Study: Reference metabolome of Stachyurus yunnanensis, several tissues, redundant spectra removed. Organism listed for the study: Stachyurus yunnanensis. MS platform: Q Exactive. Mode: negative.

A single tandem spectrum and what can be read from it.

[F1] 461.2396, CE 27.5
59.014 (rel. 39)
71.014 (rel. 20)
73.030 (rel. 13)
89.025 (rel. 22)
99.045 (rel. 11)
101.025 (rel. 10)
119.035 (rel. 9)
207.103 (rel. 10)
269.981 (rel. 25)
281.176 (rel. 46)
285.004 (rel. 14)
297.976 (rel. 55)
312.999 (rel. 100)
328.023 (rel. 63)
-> Ion formula probably C22H37O10-. Much of the strong signal is not assigned to this ion.
